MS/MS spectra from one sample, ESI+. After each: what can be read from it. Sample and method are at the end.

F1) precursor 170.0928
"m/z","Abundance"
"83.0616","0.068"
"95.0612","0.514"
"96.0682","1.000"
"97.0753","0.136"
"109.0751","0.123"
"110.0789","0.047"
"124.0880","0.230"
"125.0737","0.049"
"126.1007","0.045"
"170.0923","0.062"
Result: [M+H]+ of C7H11N3O2; best candidate, uncertain: 3-methylhistidine, Cn1cncc1CC(N)C(=O)O. Class: Carboxylic acids and derivatives. A better scan would help confirm this. Confidence 0.55. Retention time: 0.2 min.
Peak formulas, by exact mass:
m/z 95.0612 C5H7N2+ (C2H5NO2 lost)
m/z 97.0753 C5H9N2+ (C2H3NO2 lost)
m/z 124.0880 C6H10N3+ (CH2O2 lost)
m/z 170.0923 precursor
Ranked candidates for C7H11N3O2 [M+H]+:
3-methylhistidine, Cn1cncc1CC(N)C(=O)O: 55%
1-Methyl-L-histidine, Cn1cnc(CC(N)C(=O)O)c1: 17%
other: 28%

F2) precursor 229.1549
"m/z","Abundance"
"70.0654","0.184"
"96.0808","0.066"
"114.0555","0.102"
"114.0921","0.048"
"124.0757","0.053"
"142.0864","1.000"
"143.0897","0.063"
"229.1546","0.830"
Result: [M]+ of C11H21N2O3; best candidate, uncertain: Tmap, CC(C(=O)N1CCCC1C(=O)[O-])[N+](C)(C)C. Confidence 0.68. Retention time: 0.3 min.
Peak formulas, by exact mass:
m/z 70.0654 C4H8N+
m/z 96.0808 C6H10N+
m/z 114.0555 C5H8NO2+
m/z 114.0921 C6H12NO+
m/z 124.0757 C7H10NO+
m/z 142.0864 C7H12NO2+ (C4H9NO lost)
m/z 229.1546 precursor
Ranked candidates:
Tmap, CC(C(=O)N1CCCC1C(=O)[O-])[N+](C)(C)C as [M]+: 68%
C[N+](C)(C)CCC(=O)N1CCCC1C(=O)O as [M]+ (in silico): 3%
other: 29%

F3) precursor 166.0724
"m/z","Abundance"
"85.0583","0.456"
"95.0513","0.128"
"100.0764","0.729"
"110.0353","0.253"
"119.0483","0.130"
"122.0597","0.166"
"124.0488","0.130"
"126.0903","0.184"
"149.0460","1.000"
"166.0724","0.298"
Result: Ion formula C6H8N5O+; adduct and structure open. A better scan would help confirm this. Retention time: 0.4 min.

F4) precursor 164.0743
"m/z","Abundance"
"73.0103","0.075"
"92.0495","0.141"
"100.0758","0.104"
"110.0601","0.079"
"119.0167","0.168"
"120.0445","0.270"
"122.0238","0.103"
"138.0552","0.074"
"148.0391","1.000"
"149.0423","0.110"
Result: Best ion formula, uncertain: C6H14NO2S+. Much of the strong signal is not assigned to this ion. Retention time: 0.4 min.

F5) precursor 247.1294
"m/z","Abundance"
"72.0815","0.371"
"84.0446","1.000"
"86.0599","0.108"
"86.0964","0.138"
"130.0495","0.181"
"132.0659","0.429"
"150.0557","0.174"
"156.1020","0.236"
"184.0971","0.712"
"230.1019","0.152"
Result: [M+H]+ of C10H18N2O5; best candidate, uncertain: gamma-glutamylvaline, CC(C)C(NC(=O)CCC(N)C(=O)O)C(=O)O. Class: Carboxylic acids and derivatives. Confidence 0.52. Retention time: 0.5 min.
Peak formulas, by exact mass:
m/z 72.0815 C4H10N+
m/z 84.0446 C4H6NO+
m/z 86.0599 C4H8NO+
m/z 86.0964 C5H12N+
m/z 130.0495 C5H8NO3+
m/z 132.0659 C5H10NO3+
m/z 150.0557 C8H8NO2+ (C2H11NO3 lost)
m/z 156.1020 C8H14NO2+ (C2H5NO3 lost)
m/z 184.0971 C9H14NO3+ (CH5NO2 lost)
m/z 230.1019 C10H16NO5+ (NH3 lost)
Ranked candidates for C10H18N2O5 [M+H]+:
gamma-glutamylvaline, CC(C)C(NC(=O)CCC(N)C(=O)O)C(=O)O: 52%
2-amino-5-[[(1S)-1-carboxybutyl]amino]-5-oxopentanoic acid, CCCC(NC(=O)CCC(N)C(=O)O)C(=O)O: 4%
H-glu-val-oh, CC(C)C(NC(=O)C(N)CCC(=O)O)C(=O)O: 3%
other: 41%

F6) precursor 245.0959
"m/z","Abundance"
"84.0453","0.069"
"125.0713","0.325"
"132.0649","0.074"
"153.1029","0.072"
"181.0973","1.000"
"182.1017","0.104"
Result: Tentatively Cyclo(L-Pro-OMet), C[S+]([O-])CCC1NC(=O)C2CCCN2C1=O or a related isomer (C10H16N2O3S, [M+H]+). Class: Carboxylic acids and derivatives. Confidence 0.61. Retention time: 0.6 min.
Peak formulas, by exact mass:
m/z 84.0453 C4H6NO+
m/z 125.0713 C6H9N2O+
m/z 132.0649 C5H10NO3+
m/z 153.1029 C8H13N2O+ (C2H4O2S lost)
m/z 181.0973 C9H13N2O2+ (CH4OS lost)
Ranked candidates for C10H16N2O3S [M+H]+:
Cyclo(L-Pro-OMet), C[S+]([O-])CCC1NC(=O)C2CCCN2C1=O: 61%
other: 39%

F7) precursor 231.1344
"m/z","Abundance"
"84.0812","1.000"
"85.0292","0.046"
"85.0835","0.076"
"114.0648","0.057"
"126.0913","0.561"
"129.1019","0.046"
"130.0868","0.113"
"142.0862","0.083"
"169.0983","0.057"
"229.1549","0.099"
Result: Likely N,N'-Diacetyl-lysine, CC(=O)NCCCCC(NC(C)=O)C(=O)O (C10H18N2O4, [M+H]+). Class: Carboxylic acids and derivatives. Confidence 0.74. Retention time: 0.6 min.
Peak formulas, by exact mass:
m/z 84.0812 C5H10N+
m/z 85.0292 C4H5O2+
m/z 126.0913 C7H12NO+
m/z 129.1019 C6H13N2O+
m/z 130.0868 C6H12NO2+
m/z 142.0862 C7H12NO2+ (C3H7NO2 lost)
m/z 169.0983 C8H13N2O2+ (C2H6O2 lost)
Ranked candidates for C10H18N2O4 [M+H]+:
N,N'-Diacetyl-lysine, CC(=O)NCCCCC(NC(C)=O)C(=O)O: 74%
other: 26%

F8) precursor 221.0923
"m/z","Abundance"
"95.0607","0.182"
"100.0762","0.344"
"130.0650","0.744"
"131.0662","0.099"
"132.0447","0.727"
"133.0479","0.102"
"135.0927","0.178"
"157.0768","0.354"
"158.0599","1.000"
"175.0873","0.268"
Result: [M+H]+ of C11H12N2O3; best candidate, uncertain: Oxindolylalanine, NC(CC1C(=O)Nc2ccccc21)C(=O)O. Confidence 0.53. Retention time: 0.6 min.
Peak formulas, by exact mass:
m/z 95.0607 C5H7N2+
m/z 100.0762 C5H10NO+
m/z 130.0650 C9H8N+ (C2H5NO3 lost)
m/z 132.0447 C8H6NO+ (C3H7NO2 lost)
m/z 135.0927 C8H11N2+ (C3H2O3 lost)
m/z 157.0768 C10H9N2+ (CH2O2 + H2O lost)
m/z 158.0599 C10H8NO+ (CH5NO2 lost)
m/z 175.0873 C10H11N2O+ (CH2O2 lost)
Ranked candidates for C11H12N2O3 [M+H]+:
Oxindolylalanine, NC(CC1C(=O)Nc2ccccc21)C(=O)O: 53%
2-amino-3-(3-hydroxyindol-3-yl)propanoic acid, NC(CC1(O)C=Nc2ccccc21)C(=O)O: 3%
NC1CC2(O)C(O)c3ccccc3N2C1=O (in silico): 3%
other: 41%

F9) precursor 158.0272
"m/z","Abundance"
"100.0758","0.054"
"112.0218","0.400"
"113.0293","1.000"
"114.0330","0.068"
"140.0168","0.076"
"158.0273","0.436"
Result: Likely Cc1ncsc1CC(=O)O (C6H7NO2S, [M+H]+). Confidence 0.74. Retention time: 0.6 min.
Peak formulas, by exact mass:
m/z 112.0218 C5H6NS+ (CH2O2 lost)
m/z 140.0168 C6H6NOS+ (H2O lost)
m/z 158.0273 precursor
Ranked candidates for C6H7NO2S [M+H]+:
Cc1ncsc1CC(=O)O: 74%
other: 26%

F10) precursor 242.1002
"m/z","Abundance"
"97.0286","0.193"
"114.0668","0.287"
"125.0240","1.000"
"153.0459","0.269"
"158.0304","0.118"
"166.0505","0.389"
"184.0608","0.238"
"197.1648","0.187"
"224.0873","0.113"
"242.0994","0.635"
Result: Likely pantothenic acid, CC(C)(CO)C(O)C(=O)NCCC(=O)O (C9H17NO5, [M+Na]+). Class: Organooxygen compounds. Another ion of the same compound would help confirm this. Confidence 0.88. Retention time: 0.7 min.
Peak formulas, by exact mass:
m/z 97.0286 C5H5O2+
m/z 125.0240 C6H5O3+
m/z 242.0994 precursor

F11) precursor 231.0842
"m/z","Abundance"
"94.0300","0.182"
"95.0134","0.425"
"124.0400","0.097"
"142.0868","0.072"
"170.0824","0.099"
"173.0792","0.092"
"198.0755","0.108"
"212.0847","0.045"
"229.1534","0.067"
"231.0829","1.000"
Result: Fragments with one fitting formula: 124.0400 C6H6NO2+. Retention time: 0.7 min.

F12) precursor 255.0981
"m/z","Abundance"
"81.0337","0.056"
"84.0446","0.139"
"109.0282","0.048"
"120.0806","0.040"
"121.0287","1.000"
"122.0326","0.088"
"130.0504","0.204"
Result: Best ion formula, uncertain: C11H15N2O5+. This spectrum alone may not be enough to confirm it. Confidence 0.82. Retention time: 0.7 min.
Peak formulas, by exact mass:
m/z 81.0337 C5H5O+
m/z 84.0446 C4H6NO+
m/z 109.0282 C6H5O2+
m/z 120.0806 C8H10N+
m/z 121.0287 C7H5O2+
m/z 130.0504 C5H8NO3+

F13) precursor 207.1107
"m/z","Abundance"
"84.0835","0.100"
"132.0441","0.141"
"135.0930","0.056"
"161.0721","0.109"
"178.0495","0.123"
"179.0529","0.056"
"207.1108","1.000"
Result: Ion formula C9H16N2NaO2+; adduct and structure open. Another ion of the same compound would help confirm this. Retention time: 0.8 min.

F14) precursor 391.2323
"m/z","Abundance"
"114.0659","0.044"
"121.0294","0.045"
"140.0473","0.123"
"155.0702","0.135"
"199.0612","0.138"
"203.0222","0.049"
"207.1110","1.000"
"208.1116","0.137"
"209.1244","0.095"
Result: Best ion formula, uncertain: C18H32N4NaO4+. Confidence 0.73. Retention time: 0.9 min.
Peak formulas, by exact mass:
m/z 114.0659 C4H8N3O+
m/z 121.0294 C7H5O2+
m/z 140.0473 C8H7NNa+
m/z 155.0702 C8H11O3+
m/z 207.1110 C9H16N2NaO2+
m/z 209.1244 C6H17N4O4+

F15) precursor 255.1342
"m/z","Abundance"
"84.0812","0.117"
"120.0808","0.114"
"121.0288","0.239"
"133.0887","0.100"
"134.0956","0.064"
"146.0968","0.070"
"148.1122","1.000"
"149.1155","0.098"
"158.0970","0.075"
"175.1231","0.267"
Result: Likely formula C12H18N2O4 ([M+H]+, ion C12H19N2O4+). Confidence 0.89. Retention time: 0.9 min.
Peak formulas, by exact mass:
m/z 84.0812 C5H10N+
m/z 120.0808 C8H10N+
m/z 121.0288 C7H5O2+
m/z 133.0887 C9H11N+•
m/z 146.0968 C10H12N+
m/z 148.1122 C10H14N+
m/z 158.0970 C11H12N+ (CH7NO4 lost)
m/z 175.1231 C11H15N2+ (CH4O4 lost)
Ranked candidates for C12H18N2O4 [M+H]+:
pyrraline, NC(CCCCn1c(C=O)ccc1CO)C(=O)O: 30%
other: 70%

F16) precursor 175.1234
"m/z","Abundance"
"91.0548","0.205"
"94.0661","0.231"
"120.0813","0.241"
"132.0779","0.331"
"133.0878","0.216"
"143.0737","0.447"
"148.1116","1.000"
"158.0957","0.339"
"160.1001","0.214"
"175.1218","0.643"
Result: Likely formula C11H14N2 ([M+H]+, ion C11H15N2+). Confidence 0.85. Retention time: 0.9 min.
Peak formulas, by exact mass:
m/z 91.0548 C7H7+ (C4H8N2 lost)
m/z 94.0661 C6H8N+ (C5H7N lost)
m/z 120.0813 C8H10N+ (C3H5N lost)
m/z 143.0737 C10H9N+•
m/z 148.1116 C10H14N+ (HCN lost)
m/z 158.0957 C11H12N+ (NH3 lost)
m/z 160.1001 C10H12N2+•
m/z 175.1218 precursor

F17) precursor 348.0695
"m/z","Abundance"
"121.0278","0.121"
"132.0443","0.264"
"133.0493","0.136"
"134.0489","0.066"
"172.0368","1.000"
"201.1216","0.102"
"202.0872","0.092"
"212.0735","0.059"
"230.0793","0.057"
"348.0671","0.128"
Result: Likely formula C14H15NO8 ([M+Na]+, ion C14H15NNaO8+). Class: Organooxygen compounds. Confidence 0.74. Retention time: 0.9 min.
Peak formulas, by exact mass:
m/z 121.0278 C7H5O2+
m/z 132.0443 C8H6NO+
m/z 133.0493 C5H9O4+
m/z 172.0368 C8H7NNaO2+
m/z 202.0872 C12H12NO2+
m/z 230.0793 C11H13NNaO3+
m/z 348.0671 precursor
Ranked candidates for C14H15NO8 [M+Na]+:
Dihyroxy-1H-indole glucuronide I, O=C(O)C1OC(Oc2cc3[nH]ccc3cc2O)C(O)C(O)C1O: 5%
O=C(O)C1OC(OC2C=NOc3ccccc32)C(O)C(O)C1O (in silico): 5%
other: 90%

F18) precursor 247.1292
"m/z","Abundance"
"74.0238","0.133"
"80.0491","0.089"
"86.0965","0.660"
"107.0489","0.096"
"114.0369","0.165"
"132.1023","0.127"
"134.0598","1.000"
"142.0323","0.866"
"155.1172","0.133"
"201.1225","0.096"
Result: Best ion formula, uncertain: C10H19N2O5+. Confidence 0.53. Retention time: 1.0 min.
Peak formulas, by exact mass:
m/z 74.0238 C2H4NO2+
m/z 80.0491 C5H6N+
m/z 86.0965 C5H12N+
m/z 107.0489 C7H7O+
m/z 132.1023 C6H14NO2+
m/z 134.0598 C8H8NO+
m/z 155.1172 C8H15N2O+ (C2H4O4 lost)

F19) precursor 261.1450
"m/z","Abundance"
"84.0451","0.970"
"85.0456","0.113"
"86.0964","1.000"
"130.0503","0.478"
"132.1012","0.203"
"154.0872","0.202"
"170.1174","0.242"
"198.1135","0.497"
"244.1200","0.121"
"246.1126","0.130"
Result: [M+H]+ of C11H20N2O5; probably gamma-Glutamylleucine, CC(C)CC(NC(=O)CCC(N)C(=O)O)C(=O)O or a near isomer. Class: Carboxylic acids and derivatives. Confidence 0.88. Retention time: 1.1 min.
Peak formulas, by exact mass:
m/z 84.0451 C4H6NO+
m/z 86.0964 C5H12N+
m/z 130.0503 C5H8NO3+
m/z 132.1012 C6H14NO2+
m/z 154.0872 C8H12NO2+
m/z 170.1174 C9H16NO2+ (C2H5NO3 lost)
m/z 198.1135 C10H16NO3+ (CH5NO2 lost)
Ranked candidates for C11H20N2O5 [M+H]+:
gamma-Glutamylleucine, CC(C)CC(NC(=O)CCC(N)C(=O)O)C(=O)O: 46%
gamma-Glu-Ile, CCC(C)C(NC(=O)CCC(N)C(=O)O)C(=O)O: 5%
CC(C)CC(NC(CCC(N)=O)C(=O)O)C(=O)O: 4%
Glu-Leu, CC(C)CC(NC(=O)C(N)CCC(=O)O)C(=O)O: 3%
other: 42%

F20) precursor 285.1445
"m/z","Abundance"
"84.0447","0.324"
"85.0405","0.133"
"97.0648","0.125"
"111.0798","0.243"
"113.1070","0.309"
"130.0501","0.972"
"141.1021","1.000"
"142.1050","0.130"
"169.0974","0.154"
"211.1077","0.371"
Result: Best ion formula, uncertain: C13H21N2O5+. Confidence 0.69. Retention time: 1.1 min.
Peak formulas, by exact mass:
m/z 84.0447 C4H6NO+
m/z 85.0405 C3H5N2O+
m/z 97.0648 C6H9O+
m/z 111.0798 C7H11O+
m/z 113.1070 C6H13N2+
m/z 130.0501 C5H8NO3+
m/z 141.1021 C7H13N2O+
m/z 169.0974 C8H13N2O2+
m/z 211.1077 C10H15N2O3+ (C3H6O2 lost)

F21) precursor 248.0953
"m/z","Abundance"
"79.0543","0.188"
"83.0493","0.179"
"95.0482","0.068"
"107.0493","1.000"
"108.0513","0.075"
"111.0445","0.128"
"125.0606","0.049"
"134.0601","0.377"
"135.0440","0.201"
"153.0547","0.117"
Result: Best ion formula, uncertain: C10H18NO4S+. Confidence 0.77. Retention time: 1.1 min.
Peak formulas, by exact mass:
m/z 79.0543 C6H7+
m/z 83.0493 C5H7O+
m/z 107.0493 C7H7O+
m/z 111.0445 C6H7O2+
m/z 125.0606 C7H9O2+
m/z 135.0440 C8H7O2+
m/z 153.0547 C8H9O3+ (C2H9NOS lost)

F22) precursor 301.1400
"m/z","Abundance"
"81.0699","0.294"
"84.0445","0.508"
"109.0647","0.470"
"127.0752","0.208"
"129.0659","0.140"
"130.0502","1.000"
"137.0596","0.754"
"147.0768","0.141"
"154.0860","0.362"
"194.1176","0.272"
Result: Likely formula C13H20N2O6 ([M+H]+, ion C13H21N2O6+). Class: Carboxylic acids and derivatives. Confidence 0.90. Retention time: 1.2 min.
Peak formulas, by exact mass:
m/z 81.0699 C6H9+
m/z 84.0445 C4H6NO+
m/z 109.0647 C7H9O+
m/z 127.0752 C7H11O2+
m/z 129.0659 C5H9N2O2+
m/z 130.0502 C5H8NO3+
m/z 137.0596 C8H9O2+
m/z 147.0768 C5H11N2O3+
m/z 154.0860 C8H12NO2+
m/z 194.1176 C11H16NO2+

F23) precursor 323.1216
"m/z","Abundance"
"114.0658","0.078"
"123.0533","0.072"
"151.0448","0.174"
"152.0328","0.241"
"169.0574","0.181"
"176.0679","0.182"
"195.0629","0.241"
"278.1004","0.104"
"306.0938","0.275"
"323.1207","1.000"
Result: Likely formula C13H20N2O6 ([M+Na]+, ion C13H20N2NaO6+). Class: Carboxylic acids and derivatives. Another ion of the same compound would help confirm this. Confidence 0.83. Retention time: 1.2 min.
Peak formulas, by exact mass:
m/z 123.0533 C4H8N2NaO+
m/z 152.0328 C5H7NNaO3+
m/z 176.0679 C8H11NNaO2+
m/z 195.0629 C8H12NaO4+
m/z 278.1004 C12H17NNaO5+ (CH3NO lost)
m/z 323.1207 precursor

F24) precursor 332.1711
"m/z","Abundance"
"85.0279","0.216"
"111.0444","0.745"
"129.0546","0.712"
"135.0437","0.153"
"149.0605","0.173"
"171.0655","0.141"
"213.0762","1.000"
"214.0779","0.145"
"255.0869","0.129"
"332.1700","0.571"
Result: Probably CAR 8:2;O3, C15H25NO7, as [M+H]+. Confidence 0.73. Retention time: 1.2 min.
Peak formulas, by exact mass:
m/z 85.0279 C4H5O2+
m/z 111.0444 C6H7O2+
m/z 129.0546 C6H9O3+
m/z 135.0437 C8H7O2+
m/z 149.0605 C9H9O2+
m/z 171.0655 C8H11O4+
m/z 213.0762 C10H13O5+
m/z 255.0869 C12H15O6+ (C3H11NO lost)
m/z 332.1700 precursor

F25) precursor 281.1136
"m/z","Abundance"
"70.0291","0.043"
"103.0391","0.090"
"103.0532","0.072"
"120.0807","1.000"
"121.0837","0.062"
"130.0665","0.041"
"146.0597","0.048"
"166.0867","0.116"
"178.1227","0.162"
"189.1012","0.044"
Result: [M+H]+ of C13H16N2O5; best candidate, uncertain: beta-aspartyl-phenylalanine, NC(CC(=O)NC(Cc1ccccc1)C(=O)O)C(=O)O. Confidence 0.52. Retention time: 1.3 min.
Peak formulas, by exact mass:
m/z 70.0291 C3H4NO+
m/z 103.0391 C4H7O3+
m/z 120.0807 C8H10N+
m/z 146.0597 C9H8NO+
m/z 166.0867 C9H12NO2+
m/z 178.1227 C11H16NO+
Ranked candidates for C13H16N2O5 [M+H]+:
beta-aspartyl-phenylalanine, NC(CC(=O)NC(Cc1ccccc1)C(=O)O)C(=O)O: 52%
Asp-Phe, NC(CC(=O)O)C(=O)NC(Cc1ccccc1)C(=O)O: 6%
other: 42%

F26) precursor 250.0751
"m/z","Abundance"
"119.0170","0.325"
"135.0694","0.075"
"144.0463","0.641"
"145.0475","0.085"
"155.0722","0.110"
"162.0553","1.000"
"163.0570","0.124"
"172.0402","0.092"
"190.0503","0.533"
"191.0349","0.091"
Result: Ion formula C9H16NO5S+; adduct and structure open. A better scan would help confirm this. Retention time: 1.3 min.

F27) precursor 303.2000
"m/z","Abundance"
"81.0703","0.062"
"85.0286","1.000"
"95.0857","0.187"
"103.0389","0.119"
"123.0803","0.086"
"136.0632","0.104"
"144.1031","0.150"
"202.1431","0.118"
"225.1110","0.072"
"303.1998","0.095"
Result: A weak lead: CAR 8:1;O, C15H27NO5, [M+H]+. What was isolated is the M+1 isotope of that ion. Confidence 0.71. Retention time: 1.4 min.

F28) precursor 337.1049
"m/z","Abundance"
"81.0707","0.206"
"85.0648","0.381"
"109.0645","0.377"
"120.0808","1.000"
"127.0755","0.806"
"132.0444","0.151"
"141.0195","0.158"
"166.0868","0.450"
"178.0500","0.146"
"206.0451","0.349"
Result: Fragments with one fitting formula: 166.0868 C9H12NO2+, 127.0755 C7H11O2+, 120.0808 C8H10N+, 109.0645 C7H9O+, 85.0648 C5H9O+. Often a marker: 120.0808 (phenylalanine immonium); isomers are possible. Retention time: 1.4 min.

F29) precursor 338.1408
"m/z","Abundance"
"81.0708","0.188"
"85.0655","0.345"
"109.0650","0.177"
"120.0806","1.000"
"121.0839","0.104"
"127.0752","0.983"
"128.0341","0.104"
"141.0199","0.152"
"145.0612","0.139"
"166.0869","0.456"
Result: Fragments with one fitting formula: 166.0869 C9H12NO2+, 128.0341 C5H6NO3+, 127.0752 C7H11O2+, 120.0806 C8H10N+, 109.0650 C7H9O+. Often a marker: 120.0806 (phenylalanine immonium); isomers are possible. Retention time: 1.4 min.

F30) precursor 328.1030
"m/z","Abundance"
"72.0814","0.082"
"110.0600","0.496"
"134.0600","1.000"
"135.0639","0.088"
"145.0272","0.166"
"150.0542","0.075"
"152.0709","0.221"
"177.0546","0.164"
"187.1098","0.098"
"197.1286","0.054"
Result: Tentatively Acetaminophen glucuronide, CC(=O)Nc1ccc(OC2OC(C(=O)O)C(O)C(O)C2O)cc1 or a related isomer (C14H17NO8, [M+H]+). A better scan would help confirm this. Confidence 0.68. Retention time: 1.5 min.
Peak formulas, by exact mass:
m/z 72.0814 C4H10N+
m/z 110.0600 C6H8NO+
m/z 134.0600 C8H8NO+
m/z 152.0709 C8H10NO2+
m/z 177.0546 C10H9O3+
Ranked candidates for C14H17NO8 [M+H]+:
CC(=O)Nc1ccccc1OC1OC(C(=O)O)C(O)C(O)C1O: 22%
Acetaminophen glucuronide, CC(=O)Nc1ccc(OC2OC(C(=O)O)C(O)C(O)C2O)cc1: 17%
other: 61%

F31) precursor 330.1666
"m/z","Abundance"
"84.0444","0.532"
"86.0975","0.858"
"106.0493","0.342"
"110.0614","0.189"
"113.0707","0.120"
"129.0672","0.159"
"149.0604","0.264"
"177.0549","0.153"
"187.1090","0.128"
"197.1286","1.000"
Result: Likely formula C14H23N3O6 ([M+H]+, ion C14H24N3O6+). Confidence 0.76. Retention time: 1.6 min.
Peak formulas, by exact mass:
m/z 84.0444 C4H6NO+
m/z 86.0975 C5H12N+
m/z 106.0493 C3H8NO3+
m/z 113.0707 C5H9N2O+
m/z 149.0604 C9H9O2+
m/z 177.0549 C10H9O3+
m/z 187.1090 C8H15N2O3+
m/z 197.1286 C10H17N2O2+

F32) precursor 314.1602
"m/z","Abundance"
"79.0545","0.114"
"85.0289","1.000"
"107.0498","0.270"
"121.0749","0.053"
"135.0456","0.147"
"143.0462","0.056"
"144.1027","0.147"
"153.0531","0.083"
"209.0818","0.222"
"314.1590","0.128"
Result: Likely formula C15H23NO6 ([M+H]+, ion C15H24NO6+). Class: Fatty Acyls. Confidence 0.92. Retention time: 1.7 min.
Peak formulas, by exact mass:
m/z 79.0545 C6H7+
m/z 85.0289 C4H5O2+
m/z 107.0498 C7H7O+
m/z 144.1027 C7H14NO2+
m/z 209.0818 C11H13O4+
m/z 314.1590 precursor

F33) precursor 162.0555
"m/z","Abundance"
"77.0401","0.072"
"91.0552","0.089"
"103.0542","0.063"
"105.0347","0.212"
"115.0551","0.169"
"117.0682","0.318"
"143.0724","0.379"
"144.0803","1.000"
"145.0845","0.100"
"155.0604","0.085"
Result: Ion formula C9H8NO2+; adduct and structure open. A better scan would help confirm this. Much of the strong signal is not assigned to this ion. Retention time: 1.7 min.

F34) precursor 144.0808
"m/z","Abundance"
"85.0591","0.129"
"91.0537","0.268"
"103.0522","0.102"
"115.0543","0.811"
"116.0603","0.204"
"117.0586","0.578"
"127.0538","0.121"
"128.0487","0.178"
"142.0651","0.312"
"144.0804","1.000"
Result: Ion formula C10H10N+; adduct and structure open. Retention time: 1.7 min.

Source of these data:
Organism or sample type: Homo sapiens
Instrument: maXis
Study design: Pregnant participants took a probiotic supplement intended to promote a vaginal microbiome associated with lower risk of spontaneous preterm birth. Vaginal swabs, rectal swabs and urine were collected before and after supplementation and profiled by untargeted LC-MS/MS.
Clinical group: pregnant
Treatment: before probiotic supplement
Method: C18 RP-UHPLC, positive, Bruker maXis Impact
Material: urine
Data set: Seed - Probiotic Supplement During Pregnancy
